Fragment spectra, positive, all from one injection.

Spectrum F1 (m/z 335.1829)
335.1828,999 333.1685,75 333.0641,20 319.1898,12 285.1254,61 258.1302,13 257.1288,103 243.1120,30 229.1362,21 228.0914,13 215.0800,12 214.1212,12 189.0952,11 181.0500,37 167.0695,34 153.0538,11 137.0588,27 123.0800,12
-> Best ion formula, uncertain: C17H28NaO5+. This scan alone may not settle the call. RT = 4.5 min

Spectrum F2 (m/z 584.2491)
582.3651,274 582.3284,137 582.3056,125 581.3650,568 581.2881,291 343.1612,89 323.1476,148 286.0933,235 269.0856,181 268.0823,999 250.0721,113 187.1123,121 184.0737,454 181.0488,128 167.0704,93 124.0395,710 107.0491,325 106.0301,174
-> Fragments with one fitting formula: 124.0395 C6H6NO2+, 107.0491 C7H7O+. RT = 4.5 min

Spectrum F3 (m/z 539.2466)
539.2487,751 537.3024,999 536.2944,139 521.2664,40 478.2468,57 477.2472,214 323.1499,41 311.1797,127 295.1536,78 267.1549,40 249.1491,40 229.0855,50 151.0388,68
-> Ion formula C25H40NaO11+; adduct and structure open. This scan alone may not settle the call. RT = 4.5 min

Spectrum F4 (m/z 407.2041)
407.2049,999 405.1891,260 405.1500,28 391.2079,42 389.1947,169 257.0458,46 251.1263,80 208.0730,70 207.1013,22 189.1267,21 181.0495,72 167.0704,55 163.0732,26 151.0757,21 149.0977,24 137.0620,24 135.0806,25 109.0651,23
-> Best ion formula, uncertain: C20H32NaO7+. (p = 0.82). RT = 4.5 min.
Annotated peaks: 109.0651 C7H9O+; 135.0806 C9H11O+; 151.0757 C9H11O2+; 163.0732 C8H12NaO2+; 167.0704 C9H11O3+; 181.0495 C9H9O4+; 207.1013 C12H15O3+; 208.0730 C11H12O4+•; 251.1263 C12H20NaO4+; 389.1947 C20H30NaO6+; 407.2049 C20H32NaO7+ (precursor)

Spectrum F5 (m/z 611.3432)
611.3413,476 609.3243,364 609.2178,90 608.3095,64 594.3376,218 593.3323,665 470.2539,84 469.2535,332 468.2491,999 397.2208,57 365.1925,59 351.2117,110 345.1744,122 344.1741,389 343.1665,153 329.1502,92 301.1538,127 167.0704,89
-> Likely formula C33H46N4O7 ([M+H]+, ion C33H47N4O7+). RT = 4.6 min

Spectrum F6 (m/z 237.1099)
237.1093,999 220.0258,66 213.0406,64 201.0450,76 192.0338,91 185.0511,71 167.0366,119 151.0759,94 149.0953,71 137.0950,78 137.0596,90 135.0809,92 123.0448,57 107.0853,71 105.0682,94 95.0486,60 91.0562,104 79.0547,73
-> Ion formula C11H18NaO4+; adduct and structure open. This ion alone may not settle the call. RT = 4.6 min

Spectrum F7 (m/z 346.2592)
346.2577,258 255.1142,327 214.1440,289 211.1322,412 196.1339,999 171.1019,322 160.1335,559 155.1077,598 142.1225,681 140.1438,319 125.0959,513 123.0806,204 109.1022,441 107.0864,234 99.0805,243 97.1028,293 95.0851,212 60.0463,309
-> Likely formula C18H35NO5 ([M+H]+, ion C18H36NO5+). (p = 0.81). RT = 4.6 min.
Annotated peaks: 95.0851 C7H11+; 99.0805 C6H11O+; 107.0864 C8H11+; 109.1022 C8H13+; 123.0806 C8H11O+; 140.1438 C9H18N+; 142.1225 C8H16NO+; 155.1077 C9H15O2+; 160.1335 C8H18NO2+; 171.1019 C9H15O3+; 214.1440 C11H20NO3+; 346.2577 C18H36NO5+ (precursor)

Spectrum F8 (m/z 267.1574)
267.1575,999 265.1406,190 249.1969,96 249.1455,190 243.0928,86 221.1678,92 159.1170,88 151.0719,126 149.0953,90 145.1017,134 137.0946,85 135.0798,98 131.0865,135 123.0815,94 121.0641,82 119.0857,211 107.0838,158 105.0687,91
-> Fragments with one fitting formula: 159.1170 C12H15+, 119.0857 C9H11+. RT = 4.6 min

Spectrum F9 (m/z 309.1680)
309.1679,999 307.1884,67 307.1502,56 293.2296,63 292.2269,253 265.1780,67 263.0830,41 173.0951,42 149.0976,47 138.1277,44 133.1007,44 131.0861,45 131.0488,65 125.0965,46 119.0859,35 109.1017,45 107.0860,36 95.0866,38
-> Mass differences fit CO2 to 265.1780. Fragments with one fitting formula: 138.1277 C9H16N+, 131.0861 C10H11+, 119.0859 C9H11+, 109.1017 C8H13+, 107.0860 C8H11+. RT = 4.6 min

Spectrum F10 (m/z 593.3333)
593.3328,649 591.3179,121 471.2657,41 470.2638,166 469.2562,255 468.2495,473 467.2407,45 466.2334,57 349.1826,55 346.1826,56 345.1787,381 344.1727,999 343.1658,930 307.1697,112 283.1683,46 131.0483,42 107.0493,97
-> Likely formula C33H44N4O6 ([M+H]+, ion C33H45N4O6+). (p = 0.86). RT = 4.7 min.
Annotated peaks: 107.0493 C7H7O+; 307.1697 C21H23O2+; 343.1658 C19H23N2O4+; 344.1727 C19H24N2O4+•; 466.2334 C26H32N3O5+; 468.2495 C26H34N3O5+; 593.3328 C33H45N4O6+ (precursor)
Ranked candidates for C33H44N4O6 [M+H]+: 0.12 CCC1=C(C)C(=O)NC1CC1=NC(=Cc2[nH]c(CC3NC(=O)C(CC)C3C)c(C)c2CCC(=O)O)C(CCC(=O)O)=C1C (in silico); 0.04 CCC=C(C)C(Cc1[nH]c(C=C2N=C(CC3NC(=O)C(C)=C3CC)C(C)=C2CCC(=O)O)c(CCC(=O)O)c1C)NC=O; 0.84 none of these

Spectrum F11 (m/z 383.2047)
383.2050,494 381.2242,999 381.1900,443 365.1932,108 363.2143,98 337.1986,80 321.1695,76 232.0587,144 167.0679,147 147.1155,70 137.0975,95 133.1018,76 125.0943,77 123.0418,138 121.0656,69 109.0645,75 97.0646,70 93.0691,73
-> Best ion formula, uncertain: C18H32NaO7+. This scan alone may not settle the call. RT = 4.7 min

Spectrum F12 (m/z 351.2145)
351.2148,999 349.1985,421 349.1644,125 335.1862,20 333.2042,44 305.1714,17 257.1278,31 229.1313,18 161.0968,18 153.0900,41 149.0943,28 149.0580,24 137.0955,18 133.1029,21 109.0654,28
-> Best ion formula, uncertain: C18H32NaO5+. RT = 4.7 min

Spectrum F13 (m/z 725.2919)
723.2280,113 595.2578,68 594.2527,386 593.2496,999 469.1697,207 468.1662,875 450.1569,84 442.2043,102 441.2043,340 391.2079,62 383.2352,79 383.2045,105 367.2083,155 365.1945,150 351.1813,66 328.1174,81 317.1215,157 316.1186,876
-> Best ion formula, uncertain: C37H45N2O13+. (p = 0.65). RT = 4.7 min.
Annotated peaks: 316.1186 C17H18NO5+; 351.1813 C19H27O6+; 367.2083 C15H31N2O8+; 391.2079 C17H31N2O8+; 468.1662 C25H26NO8+; 593.2496 C32H37N2O9+

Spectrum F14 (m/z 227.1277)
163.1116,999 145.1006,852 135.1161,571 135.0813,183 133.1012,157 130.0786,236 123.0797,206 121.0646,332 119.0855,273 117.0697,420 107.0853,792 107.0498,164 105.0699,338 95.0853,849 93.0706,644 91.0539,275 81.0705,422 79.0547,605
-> Likely formula C12H18O4 ([M+H]+, ion C12H19O4+). (p = 0.88). RT = 4.7 min.
Annotated peaks: 79.0547 C6H7+; 81.0705 C6H9+; 91.0539 C7H7+; 93.0706 C7H9+; 95.0853 C7H11+; 105.0699 C8H9+; 107.0498 C7H7O+; 107.0853 C8H11+; 117.0697 C9H9+; 119.0855 C9H11+; 121.0646 C8H9O+; 123.0797 C8H11O+; 130.0786 C10H10+•; 133.1012 C10H13+; 135.0813 C9H11O+; 135.1161 C10H15+; 145.1006 C11H13+; 163.1116 C11H15O+

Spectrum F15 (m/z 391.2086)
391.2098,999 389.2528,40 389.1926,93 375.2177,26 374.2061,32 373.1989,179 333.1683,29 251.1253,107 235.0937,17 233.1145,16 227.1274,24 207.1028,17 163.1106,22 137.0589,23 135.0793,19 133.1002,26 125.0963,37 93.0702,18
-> Best ion formula, uncertain: C20H32NaO6+. This scan alone may not settle the call. (p = 0.82). RT = 4.7 min.
Annotated peaks: 93.0702 C7H9+; 137.0589 C8H9O2+; 163.1106 C9H16NaO+; 207.1028 C12H15O3+; 227.1274 C12H19O4+; 233.1145 C12H18NaO3+; 235.0937 C11H16NaO4+; 251.1253 C12H20NaO4+; 333.1683 C17H26NaO5+; 373.1989 C20H30NaO5+; 374.2061 C20H31NaO5+•; 391.2098 C20H32NaO6+ (precursor)

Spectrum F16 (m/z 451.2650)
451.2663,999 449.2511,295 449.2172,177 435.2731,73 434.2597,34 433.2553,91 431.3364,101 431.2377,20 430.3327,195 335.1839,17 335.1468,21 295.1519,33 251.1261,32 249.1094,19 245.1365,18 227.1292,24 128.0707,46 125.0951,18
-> Mass differences fit H2O to 433.2553. Fragments with one fitting formula: 128.0707 C6H10NO2+. RT = 4.7 min

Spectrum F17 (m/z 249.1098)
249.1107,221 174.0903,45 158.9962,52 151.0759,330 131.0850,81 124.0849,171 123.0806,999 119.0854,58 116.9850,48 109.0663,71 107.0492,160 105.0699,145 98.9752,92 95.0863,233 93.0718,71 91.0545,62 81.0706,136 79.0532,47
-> Best ion formula, uncertain: C12H18NaO4+. (p = 0.51). RT = 4.8 min.
Annotated peaks: 81.0706 C6H9+; 91.0545 C7H7+; 95.0863 C7H11+; 105.0699 C8H9+; 107.0492 C7H7O+; 119.0854 C9H11+; 123.0806 C8H11O+; 131.0850 C10H11+; 151.0759 C9H11O2+; 249.1107 C12H18NaO4+ (precursor)

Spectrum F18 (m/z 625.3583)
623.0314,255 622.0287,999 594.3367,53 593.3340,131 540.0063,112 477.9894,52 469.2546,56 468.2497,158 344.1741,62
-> Best ion formula, uncertain: C34H49N4O7+. This scan alone may not settle the call. Much of the strong signal is not assigned to this ion. RT = 4.8 min

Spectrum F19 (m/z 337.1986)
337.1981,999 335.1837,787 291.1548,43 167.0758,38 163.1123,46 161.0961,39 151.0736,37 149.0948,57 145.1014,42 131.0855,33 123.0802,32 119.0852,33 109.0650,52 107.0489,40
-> Fragments with one fitting formula: 145.1014 C11H13+, 109.0650 C7H9O+, 107.0489 C7H7O+. Candidate ion formulas, none certain: C17H30NaO5+ (score 0.11, explains 59%). RT = 4.8 min

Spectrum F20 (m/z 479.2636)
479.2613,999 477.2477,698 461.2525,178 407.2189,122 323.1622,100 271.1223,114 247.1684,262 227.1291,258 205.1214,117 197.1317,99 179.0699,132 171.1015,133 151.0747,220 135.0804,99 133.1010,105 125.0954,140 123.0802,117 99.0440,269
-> Mass differences fit H2O to 461.2525. Fragments with one fitting formula: 171.1015 C9H15O3+, 135.0804 C9H11O+, 133.1010 C10H13+, 123.0802 C8H11O+, 99.0440 C5H7O2+. RT = 4.8 min

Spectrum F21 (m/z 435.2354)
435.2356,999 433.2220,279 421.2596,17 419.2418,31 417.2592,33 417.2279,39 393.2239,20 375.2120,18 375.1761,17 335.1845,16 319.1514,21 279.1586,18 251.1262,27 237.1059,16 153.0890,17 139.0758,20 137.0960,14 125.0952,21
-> Best ion formula, uncertain: C22H36NaO7+. RT = 4.9 min

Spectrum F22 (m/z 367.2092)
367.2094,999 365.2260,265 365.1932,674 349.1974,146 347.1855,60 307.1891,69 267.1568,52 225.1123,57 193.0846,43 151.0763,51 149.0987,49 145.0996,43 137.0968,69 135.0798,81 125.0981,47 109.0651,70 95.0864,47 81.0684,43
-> Best ion formula, uncertain: C18H32NaO6+. RT = 4.9 min

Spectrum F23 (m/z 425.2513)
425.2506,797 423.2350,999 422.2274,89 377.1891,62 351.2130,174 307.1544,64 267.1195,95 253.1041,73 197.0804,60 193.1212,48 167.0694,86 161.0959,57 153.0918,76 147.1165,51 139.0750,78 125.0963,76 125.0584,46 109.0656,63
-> Fragments with one fitting formula: 161.0959 C11H13O+. RT = 4.9 min

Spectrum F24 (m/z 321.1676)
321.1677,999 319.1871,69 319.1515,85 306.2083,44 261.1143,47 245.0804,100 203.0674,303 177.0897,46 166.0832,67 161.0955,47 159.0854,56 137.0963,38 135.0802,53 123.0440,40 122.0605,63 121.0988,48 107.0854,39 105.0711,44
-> Best ion formula, uncertain: C16H26NaO5+. (p = 0.69). RT = 4.9 min.
Annotated peaks: 107.0854 C8H11+; 123.0440 C7H7O2+; 135.0802 C9H11O+; 137.0963 C9H13O+; 161.0955 C11H13O+; 177.0897 C9H14NaO2+; 203.0674 C10H12NaO3+; 321.1677 C16H26NaO5+ (precursor)
Ranked candidates for C16H26O5 [M+Na]+: 0.10 Artemether, COC1OC2OC3(C)CCC4C(C)CCC(C1C)C24OO3; 0.90 none of these

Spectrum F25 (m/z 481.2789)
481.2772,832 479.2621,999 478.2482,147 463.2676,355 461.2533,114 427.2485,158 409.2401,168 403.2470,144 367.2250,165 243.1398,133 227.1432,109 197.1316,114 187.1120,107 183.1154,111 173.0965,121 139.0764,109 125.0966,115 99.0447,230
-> Mass differences fit H2O to 463.2676, 3 H2O to 427.2485. RT = 4.9 min

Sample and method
Source: Homo sapiens
Mass spectrometer: maXis
Preparation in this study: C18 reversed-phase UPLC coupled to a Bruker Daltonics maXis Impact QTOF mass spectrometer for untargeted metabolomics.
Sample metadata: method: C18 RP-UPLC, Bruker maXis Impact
Data set: ONR Fecal match - ONR Plasma match
Keywords: human feces, human plasma
Repository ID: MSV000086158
